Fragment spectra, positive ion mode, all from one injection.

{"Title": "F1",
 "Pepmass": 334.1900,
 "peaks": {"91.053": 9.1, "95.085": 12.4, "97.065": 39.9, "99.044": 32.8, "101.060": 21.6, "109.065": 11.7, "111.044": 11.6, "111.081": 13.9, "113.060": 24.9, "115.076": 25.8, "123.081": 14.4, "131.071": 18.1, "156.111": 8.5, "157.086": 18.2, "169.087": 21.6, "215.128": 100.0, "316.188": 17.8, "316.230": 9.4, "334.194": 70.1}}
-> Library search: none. No formula scored well. Low-mass fragments fit 169.087 C9H13O3+, 131.071 C6H11O3+, 123.081 C8H11O+, 115.076 C6H11O2+, 113.060 C6H9O2+, 111.081 C7H11O+, 111.044 C6H7O2+, 109.065 C7H9O+, 101.060 C5H9O2+, 99.044 C5H7O2+, 97.065 C6H9O+, 95.085 C7H11+. Eluted at 981 s.

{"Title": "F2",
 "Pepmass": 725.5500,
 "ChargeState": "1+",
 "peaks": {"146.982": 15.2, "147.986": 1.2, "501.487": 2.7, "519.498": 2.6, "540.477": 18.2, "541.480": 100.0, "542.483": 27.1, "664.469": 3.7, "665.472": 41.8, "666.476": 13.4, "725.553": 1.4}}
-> Tentatively the lipid SM 34:2;O2 (C39H77N2O6P, [M+Na]+). The selected precursor is its M+2 isotope peak. Confidence 0.58. Eluted at 982 s.

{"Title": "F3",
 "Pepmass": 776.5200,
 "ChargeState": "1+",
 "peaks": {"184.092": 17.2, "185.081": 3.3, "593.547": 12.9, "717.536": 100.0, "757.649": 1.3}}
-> Ion formula C42H76NNaO8P+; adduct and structure open. This scan alone may not settle the call. Eluted at 993 s.

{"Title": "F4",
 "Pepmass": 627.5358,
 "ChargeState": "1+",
 "peaks": {"91.054": [23.7, "C7H7+"], "93.070": [14.0, "C7H9+"], "95.086": [33.9, "C7H11+"], "97.101": [11.0, "C7H13+"], "105.070": [19.8, "C8H9+"], "107.086": [8.6, "C8H11+"], "109.101": [20.2, "C8H13+"], "111.117": [6.4, "C8H15+"], "117.070": [8.9, "C9H9+"], "119.086": [27.3, "C9H11+"], "121.102": [10.4, "C9H13+"], "123.117": [10.7, "C9H15+"], "131.086": [10.9, "C10H11+"], "133.102": [19.8, "C10H13+"], "135.117": [5.6, "C10H15+"], "137.133": [5.9, "C10H17+"], "145.102": [7.2, "C11H13+"], "147.117": [9.8, "C11H15+"], "157.102": [6.3, "C12H13+"], "161.133": [5.9, "C12H17+"], "171.117": [6.1, "C13H15+"], "175.149": [5.2, "C13H19+"], "203.180": [21.5, "C15H23+"], "267.269": [5.7, "C18H35O+"], "269.227": [5.3, "C20H29+"], "341.306": [100.0, "C21H41O3+"], "395.317": [10.6, "C24H43O4+"], "627.536": [27.8, "C41H71O4+ precursor"]}}
-> Best ion formula, uncertain: C41H71O4+. Eluted at 1009 s.

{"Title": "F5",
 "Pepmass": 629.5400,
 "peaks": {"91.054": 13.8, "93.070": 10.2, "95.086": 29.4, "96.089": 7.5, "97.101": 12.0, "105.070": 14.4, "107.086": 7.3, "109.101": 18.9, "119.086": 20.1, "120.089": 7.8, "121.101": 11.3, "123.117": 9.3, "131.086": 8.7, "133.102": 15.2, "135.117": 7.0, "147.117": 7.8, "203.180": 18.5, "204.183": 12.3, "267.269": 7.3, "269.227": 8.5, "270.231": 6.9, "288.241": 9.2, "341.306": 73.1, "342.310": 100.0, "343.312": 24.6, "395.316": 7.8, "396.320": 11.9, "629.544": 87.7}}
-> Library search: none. No formula scored well. Low-mass fragments fit 147.117 C11H15+, 135.117 C10H15+, 133.102 C10H13+, 131.086 C10H11+, 123.117 C9H15+, 121.101 C9H13+, 119.086 C9H11+, 109.101 C8H13+, 107.086 C8H11+, 105.070 C8H9+, 97.101 C7H13+, 95.086 C7H11+, 93.070 C7H9+, 91.054 C7H7+. Eluted at 1017 s.

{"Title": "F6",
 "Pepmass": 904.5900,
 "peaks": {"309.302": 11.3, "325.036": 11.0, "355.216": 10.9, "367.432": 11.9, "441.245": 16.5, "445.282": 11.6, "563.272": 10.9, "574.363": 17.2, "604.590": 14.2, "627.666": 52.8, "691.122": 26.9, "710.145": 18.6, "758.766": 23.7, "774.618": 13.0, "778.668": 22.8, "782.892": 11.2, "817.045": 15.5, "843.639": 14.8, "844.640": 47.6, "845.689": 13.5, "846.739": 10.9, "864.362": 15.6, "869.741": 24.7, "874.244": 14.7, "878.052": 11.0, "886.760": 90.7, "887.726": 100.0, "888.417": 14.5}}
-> Best ion formula, uncertain: C47H87NO13P+. This scan alone may not settle the call. Much of the strong signal is not assigned to this ion. Eluted at 1023 s.

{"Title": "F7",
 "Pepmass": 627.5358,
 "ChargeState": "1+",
 "peaks": {"91.054": [18.3, "C7H7+"], "93.070": [11.0, "C7H9+"], "95.085": [28.3, "C7H11+"], "97.101": [9.2, "C7H13+"], "105.070": [16.7, "C8H9+"], "107.086": [7.2, "C8H11+"], "109.101": [19.1, "C8H13+"], "111.117": [5.9, "C8H15+"], "117.070": [6.6, "C9H9+"], "119.086": [23.4, "C9H11+"], "121.101": [8.6, "C9H13+"], "123.117": [9.8, "C9H15+"], "131.086": [9.9, "C10H11+"], "133.101": [16.4, "C10H13+"], "135.117": [4.0, "C10H15+"], "137.133": [4.6, "C10H17+"], "145.102": [5.6, "C11H13+"], "147.117": [9.1, "C11H15+"], "157.102": [4.8, "C12H13+"], "161.133": [5.2, "C12H17+"], "171.117": [6.4, "C13H15+"], "175.149": [4.4, "C13H19+"], "203.180": [20.2, "C15H23+"], "267.269": [5.9, "C18H35O+"], "269.227": [5.8, "C20H29+"], "341.306": [100.0, "C21H41O3+"], "395.317": [9.4, "C24H43O4+"], "627.536": [37.4, "C41H71O4+ precursor"]}}
-> Best ion formula, uncertain: C41H71O4+. Eluted at 1028 s.

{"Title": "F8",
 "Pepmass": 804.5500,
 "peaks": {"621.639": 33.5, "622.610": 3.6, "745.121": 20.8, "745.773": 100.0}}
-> Ion formula C44H80NNaO8P+; adduct and structure open. This scan alone may not settle the call. Much of the strong signal is not assigned to this ion. Eluted at 1050 s.

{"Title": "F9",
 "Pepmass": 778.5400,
 "peaks": {"146.982": [57.9, "C2H5NaO4P+"], "184.074": 2.2, "441.240": 1.3, "463.224": 3.2, "500.314": 1.2, "522.297": 1.1, "573.490": [28.3, "C37H65O4+"], "574.494": 5.3, "595.472": 100.0, "596.476": 19.0, "719.465": [57.8, "C39H69NaO8P+"], "720.470": 11.7, "778.538": [33.2, "C42H78NNaO8P+ precursor"]}}
-> Best ion formula, uncertain: C42H78NNaO8P+. Likely class: Glycerophospholipids. Confidence 0.51. Eluted at 1051 s.

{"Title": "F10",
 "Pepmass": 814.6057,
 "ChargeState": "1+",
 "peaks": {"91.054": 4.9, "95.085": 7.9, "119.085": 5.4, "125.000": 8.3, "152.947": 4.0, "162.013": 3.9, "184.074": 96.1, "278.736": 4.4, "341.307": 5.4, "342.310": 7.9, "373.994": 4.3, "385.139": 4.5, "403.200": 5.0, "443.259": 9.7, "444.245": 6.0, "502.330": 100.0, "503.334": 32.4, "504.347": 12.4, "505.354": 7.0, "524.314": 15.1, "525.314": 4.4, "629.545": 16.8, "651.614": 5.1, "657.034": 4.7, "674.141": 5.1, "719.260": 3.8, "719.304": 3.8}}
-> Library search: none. No formula scored well. Low-mass fragments fit 119.085 C9H11+, 95.085 C7H11+. Eluted at 1055 s.

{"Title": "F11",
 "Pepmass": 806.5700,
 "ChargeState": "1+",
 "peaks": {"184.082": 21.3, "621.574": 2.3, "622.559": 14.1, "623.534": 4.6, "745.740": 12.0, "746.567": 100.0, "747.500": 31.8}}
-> Best ion formula, uncertain: C46H81NO8P+. This scan alone may not settle the call. Eluted at 1057 s.

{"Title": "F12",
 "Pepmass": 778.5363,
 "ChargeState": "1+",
 "peaks": {"146.982": [58.2, "C2H5NaO4P+"], "163.149": 1.6, "184.074": 5.5, "239.238": 1.1, "313.275": [4.3, "C19H37O3+"], "441.239": 2.2, "463.223": [4.9, "C23H37NaO6P+"], "478.330": 1.1, "500.315": 1.2, "573.489": [28.1, "C37H65O4+"], "595.472": 100.0, "596.481": 1.8, "719.464": [20.9, "C39H69NaO8P+"], "778.538": [6.2, "C42H78NNaO8P+ precursor"]}}
-> Best ion formula, uncertain: C42H78NNaO8P+. Likely class: Glycerophospholipids. Confidence 0.51. Eluted at 1074 s.

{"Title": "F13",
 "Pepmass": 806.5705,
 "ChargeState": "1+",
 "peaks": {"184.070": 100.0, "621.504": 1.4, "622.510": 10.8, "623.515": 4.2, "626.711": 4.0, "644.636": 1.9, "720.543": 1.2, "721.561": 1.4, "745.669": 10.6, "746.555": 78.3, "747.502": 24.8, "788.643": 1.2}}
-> Best ion formula, uncertain: C46H81NO8P+. Eluted at 1083 s.

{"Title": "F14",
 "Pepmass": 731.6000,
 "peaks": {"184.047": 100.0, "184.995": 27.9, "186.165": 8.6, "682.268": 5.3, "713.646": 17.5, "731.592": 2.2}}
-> Best ion formula, uncertain: C41H82N2O6P+. The selected precursor is its M+2 isotope peak. Eluted at 1113 s.

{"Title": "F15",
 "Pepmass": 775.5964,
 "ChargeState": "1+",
 "peaks": {"570.615": 1.1, "591.786": 1.2, "592.574": 17.7, "715.891": 10.3, "716.561": [100.0, "C40H79NO7P+"]}}
-> Probably PC 34:2, C42H80NO8P, as [M+NH4]+. Confidence 0.72. Eluted at 1159 s.

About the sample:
Source: Homo sapiens
Instrument: LTQ Velos ETD
Study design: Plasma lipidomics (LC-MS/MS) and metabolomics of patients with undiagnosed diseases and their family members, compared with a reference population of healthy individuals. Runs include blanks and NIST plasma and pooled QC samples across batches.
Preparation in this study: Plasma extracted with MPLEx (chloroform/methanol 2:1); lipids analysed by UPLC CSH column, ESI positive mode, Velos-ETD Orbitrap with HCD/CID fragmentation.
Material: blood plasma
Method: LC-MS/MS lipidomics, positive mode
Study: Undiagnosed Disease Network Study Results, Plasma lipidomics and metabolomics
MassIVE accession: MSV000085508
